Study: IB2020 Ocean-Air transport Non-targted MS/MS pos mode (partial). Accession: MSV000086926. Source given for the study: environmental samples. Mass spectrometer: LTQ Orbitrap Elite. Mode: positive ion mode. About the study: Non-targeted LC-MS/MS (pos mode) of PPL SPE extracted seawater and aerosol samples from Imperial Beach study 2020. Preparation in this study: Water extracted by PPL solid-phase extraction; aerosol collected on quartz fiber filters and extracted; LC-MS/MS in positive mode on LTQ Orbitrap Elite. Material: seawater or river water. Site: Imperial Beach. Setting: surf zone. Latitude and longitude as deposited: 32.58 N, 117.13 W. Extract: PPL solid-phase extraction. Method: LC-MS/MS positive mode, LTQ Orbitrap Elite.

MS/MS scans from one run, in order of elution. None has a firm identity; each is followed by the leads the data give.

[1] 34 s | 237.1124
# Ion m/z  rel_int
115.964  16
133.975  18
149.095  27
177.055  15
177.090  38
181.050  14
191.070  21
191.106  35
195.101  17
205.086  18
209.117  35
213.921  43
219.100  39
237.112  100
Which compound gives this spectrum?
Composition C13H17O4+; not identified further.
Assigned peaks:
- 237.112 C13H17O4+ precursor
- 209.117 C12H17O3+ loss of CO
- 205.086 C12H13O3+ loss of CH4O
- 195.101 C11H15O3+ loss of C2H2O
- 191.106 C12H15O2+ loss of CH2O2
- 191.070 C11H11O3+ loss of C2H6O
- 177.090 C11H13O2+ loss of C2H4O2
- 177.055 C10H9O3+ loss of C3H8O
- 149.095 C10H13O+ loss of C3H4O3
Possible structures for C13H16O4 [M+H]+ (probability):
- CC1(C)CC(=O)C2=C(C1)OC1OC(=O)CC21C (0.12)
- CC1(C)CC(=O)C2=C(C1)OC1(C)OC(=O)CC21 (0.03)
- not listed (0.85)

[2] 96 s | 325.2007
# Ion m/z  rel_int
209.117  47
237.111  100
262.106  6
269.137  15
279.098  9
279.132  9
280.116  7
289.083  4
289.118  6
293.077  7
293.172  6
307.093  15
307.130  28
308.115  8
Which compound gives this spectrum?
Tentative composition C18H29O5+. The call may need more than this one scan.
Assigned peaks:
- 269.137 C14H21O5+ loss of C4H8
- 237.111 C13H17O4+ loss of C5H12O
- 209.117 C12H17O3+

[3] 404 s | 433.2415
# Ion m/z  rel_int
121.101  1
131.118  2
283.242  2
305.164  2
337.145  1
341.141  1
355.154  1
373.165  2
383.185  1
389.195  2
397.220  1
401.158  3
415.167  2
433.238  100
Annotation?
Tentative composition C19H38NaO9+. This ion alone may not settle the call.
